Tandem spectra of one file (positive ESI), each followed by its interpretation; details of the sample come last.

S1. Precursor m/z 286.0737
61.0401 (3), 74.0061 (8, C2H4NS+), 84.0807 (7, C5H10N+), 85.0286 (4), 86.0964 (6, C5H12N+), 95.0495 (3), 100.0756 (25, C5H10NO+), 107.0491 (77, C7H7O+), 108.0524 (2), 114.0662 (4), 115.0503 (6), 116.0165 (5, C4H6NOS+), 120.0114 (5, C3H6NO2S+), 120.9952 (8, C3H5O3S+), 121.0284 (4), 122.0270 (6, C3H8NO2S+), 123.0440 (34, C7H7O2+), 127.0500 (3), 138.0223 (3), 155.1177 (22), 156.0765 (3), 162.0220 (100, C5H8NO3S+), 165.0546 (7, C9H9O3+), 169.1338 (11), 180.1022 (4), 183.1129 (21), 203.0219 (7), 205.0472 (3), 240.1332 (4), 243.1336 (3), 286.0723 (3, precursor)
Result: C12H16NO5S+; most likely C12H15NO5S as [M+H]+. No structure assigned. Estimated probability 0.76. Eluted at 0.7 min.

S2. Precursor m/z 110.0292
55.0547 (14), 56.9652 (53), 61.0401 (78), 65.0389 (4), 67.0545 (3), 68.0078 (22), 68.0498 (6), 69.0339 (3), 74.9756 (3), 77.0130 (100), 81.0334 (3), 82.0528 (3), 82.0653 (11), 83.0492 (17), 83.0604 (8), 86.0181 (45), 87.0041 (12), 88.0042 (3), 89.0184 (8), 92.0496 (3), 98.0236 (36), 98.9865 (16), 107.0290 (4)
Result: Unknown. Eluted at 0.7 min.

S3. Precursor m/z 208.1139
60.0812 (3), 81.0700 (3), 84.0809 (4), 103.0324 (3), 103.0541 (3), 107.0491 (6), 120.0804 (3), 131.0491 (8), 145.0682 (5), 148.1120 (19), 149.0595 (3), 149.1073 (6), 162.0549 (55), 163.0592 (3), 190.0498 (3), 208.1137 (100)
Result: Fragments with one fitting formula: 148.1120 C10H14N+, 103.0541 C8H7+, 84.0809 C5H10N+, 81.0700 C6H9+. Eluted at 0.7 min.

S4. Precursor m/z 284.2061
59.0496 (2), 61.0401 (32), 74.0061 (10), 84.0446 (6), 84.0810 (2), 87.0441 (6, C4H7O2+), 88.0394 (4), 89.0597 (89, C4H9O2+), 97.0649 (4), 100.0756 (14), 103.0389 (22, C4H7O3+), 103.0754 (9, C5H11O2+), 107.0701 (2), 111.0806 (4), 114.0663 (22), 119.0701 (4), 121.0315 (2), 130.0498 (14), 133.0859 (69, C6H13O3+), 147.0651 (2), 151.0965 (5, C6H15O4+), 153.0040 (23), 156.0772 (4), 162.0218 (8), 169.1338 (7), 177.1130 (9), 180.1025 (5), 194.0265 (9), 195.1226 (4, C8H19O5+ (C4H11NO lost)), 196.0461 (45), 205.0468 (10), 221.1024 (7), 225.0255 (19), 238.0566 (18), 239.1490 (100, C10H23O6+ (C2H7N lost)), 242.0517 (26)
Result: C12H30NO6+; most likely C12H26O6 as [M+NH4]+. No structure assigned. This scan alone may not settle the call. Estimated probability 0.84. Eluted at 0.7 min.

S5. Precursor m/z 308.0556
61.0401 (3), 84.0809 (3), 85.0285 (6, C4H5O2+), 93.0700 (6, C7H9+), 107.0491 (5, C7H7O+), 107.0854 (5, C8H11+), 114.0662 (9), 122.0266 (3), 129.0545 (3), 136.0618 (47), 139.0240 (17), 151.1119 (4), 152.0318 (100, C5H7NNaO3+), 153.0353 (3), 184.0049 (10), 201.0065 (12), 231.0686 (3), 261.1596 (3), 291.0094 (5), 308.0562 (3, precursor)
Result: C12H15NNaO5S+; most likely C12H15NO5S as [M+Na]+. No structure assigned. This scan alone may not settle the call. Estimated probability 0.83. Eluted at 0.6 min.
Candidates for C12H15NO5S [M+Na]+, with the chance of each: CC(=O)NC(C[S+]([O-])Cc1ccccc1O)C(=O)O (in silico) 0.05; CC(=O)NC(CS(=O)Cc1cccc(O)c1)C(=O)O 0.05; something else 0.90

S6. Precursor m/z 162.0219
55.0547 (12, C4H7+), 60.0812 (19), 61.0110 (5, C2H5S+), 68.0498 (12, C4H6N+ (CH2O3S lost)), 72.0810 (100), 73.0286 (6, C3H5O2+ (C2H3NOS lost)), 73.0844 (7), 74.0061 (16, C2H4NS+ (C3H4O3 lost)), 74.0239 (21, C2H4NO2+ (C3H4OS lost)), 74.0602 (14, C3H8NO+ (C2O2S lost)), 74.9901 (7, C2H3OS+ (C3H5NO2 lost)), 76.0395 (7, C2H6NO2+ (C3H2OS lost)), 84.9598 (17), 85.0284 (7, C4H5O2+ (CH3NOS lost)), 92.0164 (9, C2H6NOS+ (C3H2O2 lost)), 98.0600 (9, C5H8NO+ (O2S lost)), 100.0757 (7), 101.0790 (9), 102.0551 (8, C4H8NO2+ (COS lost)), 102.0913 (7), 102.9701 (5), 103.0389 (24, C4H7O3+ (CHNS lost)), 105.0335 (19), 115.0867 (9), 116.0164 (91, C4H6NOS+ (CH2O2 lost)), 118.0863 (19), 120.0113 (18, C3H6NO2S+ (C2H2O lost)), 120.0654 (14), 120.9953 (49, C3H5O3S+ (C2H3N lost)), 132.9694 (20), 133.0317 (6), 135.0076 (7), 139.0293 (6), 144.0654 (7), 150.9801 (11), 162.0220 (61, precursor)
Result: Composition C5H8NO3S+; not identified further. Estimated probability 0.98. Eluted at 0.6 min.
Candidates for C5H9NO4S [M+H-H2O]+, with the chance of each: N-acetyl-S-hydroxy-cysteine, CC(=O)NC(CSO)C(=O)O 0.06; S-carboxymethyl-l-cysteine, NC(CSCC(=O)O)C(=O)O 0.06; something else 0.88

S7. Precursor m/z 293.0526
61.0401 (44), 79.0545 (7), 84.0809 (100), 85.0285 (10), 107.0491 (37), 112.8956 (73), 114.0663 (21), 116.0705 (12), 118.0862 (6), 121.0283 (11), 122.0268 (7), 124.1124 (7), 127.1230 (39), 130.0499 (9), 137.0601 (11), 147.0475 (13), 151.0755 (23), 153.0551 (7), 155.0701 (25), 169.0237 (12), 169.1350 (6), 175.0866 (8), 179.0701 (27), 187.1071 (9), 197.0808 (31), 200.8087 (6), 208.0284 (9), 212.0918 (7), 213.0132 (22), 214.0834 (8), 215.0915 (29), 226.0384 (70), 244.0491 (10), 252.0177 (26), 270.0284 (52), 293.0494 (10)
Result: Fragments with one fitting formula: 169.0237 C6H5N2O4+, 155.0701 C8H11O3+, 153.0551 C8H9O3+, 137.0601 C8H9O2+, 130.0499 C5H8NO3+, 118.0862 C5H12NO2+, 116.0705 C5H10NO2+, 107.0491 C7H7O+, 85.0285 C4H5O2+, 84.0809 C5H10N+, 79.0545 C6H7+. Often a marker: 84.0809 (lysine or pipecolate immonium); isomers are possible. Eluted at 0.6 min.

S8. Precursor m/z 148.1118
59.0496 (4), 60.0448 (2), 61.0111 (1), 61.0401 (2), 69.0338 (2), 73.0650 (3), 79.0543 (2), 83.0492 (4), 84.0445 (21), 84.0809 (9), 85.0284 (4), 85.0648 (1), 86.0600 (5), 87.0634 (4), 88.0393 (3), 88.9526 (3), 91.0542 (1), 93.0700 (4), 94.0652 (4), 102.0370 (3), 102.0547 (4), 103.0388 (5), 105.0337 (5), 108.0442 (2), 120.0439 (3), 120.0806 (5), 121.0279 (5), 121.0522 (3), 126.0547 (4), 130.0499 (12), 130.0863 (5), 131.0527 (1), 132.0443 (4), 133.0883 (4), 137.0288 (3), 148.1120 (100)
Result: Composition C10H14N+; not identified further. May be an in-source fragment. Eluted at 0.7 min.

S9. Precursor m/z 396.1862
61.0401 (5), 81.0700 (11, C6H9+), 85.0286 (6, C4H5O2+), 93.0699 (5, C7H9+), 114.0662 (12), 121.1011 (27, C9H13+), 139.1118 (58, C9H15O+), 141.0184 (10, C6H5O4+), 151.0617 (2), 155.1066 (3), 167.1067 (37, C10H15O2+), 185.1172 (100, C10H17O3+), 186.1200 (2), 221.0789 (5)
Result: C16H30NO10+; most likely C16H26O10 as [M+NH4]+. No structure assigned. Estimated probability 0.86. Eluted at 0.7 min.

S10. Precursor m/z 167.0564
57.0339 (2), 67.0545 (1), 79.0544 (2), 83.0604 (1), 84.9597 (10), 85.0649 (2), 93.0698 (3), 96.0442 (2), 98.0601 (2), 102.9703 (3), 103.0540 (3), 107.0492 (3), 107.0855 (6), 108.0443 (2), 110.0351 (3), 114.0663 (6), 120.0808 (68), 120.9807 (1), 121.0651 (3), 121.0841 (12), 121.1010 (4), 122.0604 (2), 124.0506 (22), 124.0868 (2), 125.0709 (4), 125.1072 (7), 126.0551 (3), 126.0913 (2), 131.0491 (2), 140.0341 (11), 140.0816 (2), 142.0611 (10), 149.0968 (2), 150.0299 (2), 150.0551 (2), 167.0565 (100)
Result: C6H7N4O2+; most likely C6H6N4O2 as [M+H]+. No structure assigned. Eluted at 0.6 min.

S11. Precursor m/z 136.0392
55.0183 (1), 79.0542 (2), 80.0496 (36, C5H6N+ (C2O2 lost)), 81.0530 (1), 81.0703 (2), 91.0543 (8), 93.0701 (2), 94.0653 (1), 107.0854 (2), 108.0444 (52, C6H6NO+ (CO lost)), 109.0476 (2), 109.0649 (2), 109.0760 (1), 110.0602 (1), 123.0312 (3), 126.0549 (9), 136.0394 (100, precursor)
Result: Tentatively 5-Aminosalicylic acid, Nc1ccc(O)c(C(=O)O)c1 (C7H7NO3, [M+H-H2O]+). Class: Benzene and substituted derivatives. Estimated probability 0.65. Eluted at 0.7 min.
Candidates for C7H7NO3 [M+H-H2O]+, with the chance of each: 5-Aminosalicylic acid, Nc1ccc(O)c(C(=O)O)c1 0.65; 3-Hydroxyanthranilic acid, Nc1c(O)cccc1C(=O)O 0.06; 3-aminosalicylic acid, Nc1cccc(C(=O)O)c1O 0.04; something else 0.25

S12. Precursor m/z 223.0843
61.0401 (22), 81.0700 (5, C6H9+), 84.9597 (6), 94.0653 (5, C6H8N+), 95.0856 (6, C7H11+), 98.0601 (4), 105.0699 (3), 114.0664 (6), 114.0914 (12, C6H12NO+), 116.0707 (6, C5H10NO2+), 116.9975 (3), 120.0808 (100, C8H10N+), 123.0804 (7, C8H11O+), 134.0603 (5, C8H8NO+ (CH8KNO lost)), 135.0075 (4), 141.0912 (4), 142.0859 (4), 144.9921 (9), 158.0970 (3), 160.1122 (24), 162.1278 (3), 163.0026 (25, C6H6KNO2+•), 176.1069 (16), 177.1102 (4), 178.0992 (15), 178.1223 (24), 180.1020 (4), 181.0135 (4), 181.0720 (49), 182.0755 (8), 194.0928 (8), 205.0983 (3), 206.1176 (7), 223.0847 (65, precursor)
Result: C9H16KN2O2+; most likely C9H16N2O2 as [M+K]+. No structure assigned. This ion alone may not settle the call. Estimated probability 0.71. Eluted at 0.6 min.

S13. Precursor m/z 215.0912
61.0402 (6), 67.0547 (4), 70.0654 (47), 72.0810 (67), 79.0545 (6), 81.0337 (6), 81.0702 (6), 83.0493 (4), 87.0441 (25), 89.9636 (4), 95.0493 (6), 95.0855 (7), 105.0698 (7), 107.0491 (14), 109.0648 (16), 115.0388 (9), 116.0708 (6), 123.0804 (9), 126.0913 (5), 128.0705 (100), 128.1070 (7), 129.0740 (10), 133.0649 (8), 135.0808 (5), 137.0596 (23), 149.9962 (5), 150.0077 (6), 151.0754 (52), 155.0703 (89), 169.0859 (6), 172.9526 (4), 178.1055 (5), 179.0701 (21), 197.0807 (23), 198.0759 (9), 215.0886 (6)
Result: Losses from the precursor: H2O to 197.0807, 2 H2O to 179.0701, C2H4O2 to 155.0703, CH2O2 + H2O to 151.0754. Fragments with one fitting formula: 155.0703 C8H11O3+, 123.0804 C8H11O+, 115.0388 C5H7O3+, 109.0648 C7H9O+, 107.0491 C7H7O+, 105.0698 C8H9+, 95.0855 C7H11+, 95.0493 C6H7O+, 87.0441 C4H7O2+, 81.0702 C6H9+, 81.0337 C5H5O+, 79.0545 C6H7+, 72.0810 C4H10N+, 70.0654 C4H8N+. Often a marker: 70.0654 (proline immonium); isomers are possible. Eluted at 0.7 min.

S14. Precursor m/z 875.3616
60.0449 (18, C2H6NO+), 84.0445 (20, C4H6NO+), 96.0444 (4), 98.0598 (4), 121.0285 (7, C7H5O2+), 126.0550 (94, C6H8NO2+), 132.1018 (12, C6H14NO2+), 138.0549 (25, C7H8NO2+), 144.0657 (24, C6H10NO3+), 167.0344 (6), 168.0660 (11, C8H10NO3+), 173.1291 (11, C8H17N2O2+), 186.0761 (44, C8H12NO4+), 197.0443 (6, C9H9O5+), 201.1239 (2), 204.0867 (100, C8H14NO5+), 205.0903 (2), 219.1341 (56, C9H19N2O4+), 274.0916 (19, C11H16NO7+), 292.1023 (6, C11H18NO8+), 366.1389 (6, C14H24NO10+), 422.2126 (9)
Result: Best ion formula, uncertain: C34H59N4O22+. Estimated probability 0.68. Eluted at 0.7 min.

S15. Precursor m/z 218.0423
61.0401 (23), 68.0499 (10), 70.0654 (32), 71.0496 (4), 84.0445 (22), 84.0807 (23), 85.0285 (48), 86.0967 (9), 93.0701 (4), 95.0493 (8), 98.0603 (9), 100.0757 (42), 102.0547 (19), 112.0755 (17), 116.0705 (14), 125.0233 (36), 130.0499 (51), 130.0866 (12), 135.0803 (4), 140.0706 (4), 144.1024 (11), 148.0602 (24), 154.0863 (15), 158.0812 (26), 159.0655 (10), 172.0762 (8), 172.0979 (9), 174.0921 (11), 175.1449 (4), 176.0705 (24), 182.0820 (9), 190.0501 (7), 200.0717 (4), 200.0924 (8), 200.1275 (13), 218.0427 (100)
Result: Fragments with one fitting formula: 130.0499 C5H8NO3+, 125.0233 C6H5O3+, 98.0603 C5H8NO+, 95.0493 C6H7O+, 93.0701 C7H9+, 85.0285 C4H5O2+, 84.0445 C4H6NO+, 71.0496 C4H7O+, 68.0499 C4H6N+. Often a marker: 84.0445 (glutamate or glutamine fragment); isomers are possible. Tentative formulas, best first: C6H13KNO5+ (score 0.09, explains 66%). Eluted at 0.6 min.

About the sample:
Source: Homo sapiens
Mass spectrometer: Q Exactive
Preparation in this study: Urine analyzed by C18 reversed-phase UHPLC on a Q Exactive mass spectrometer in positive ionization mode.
Method: C18 RP-UHPLC positive mode, Q Exactive
Material: urine
Clinical group: type 1 diabetes
Study: SEED Grants - - Urine
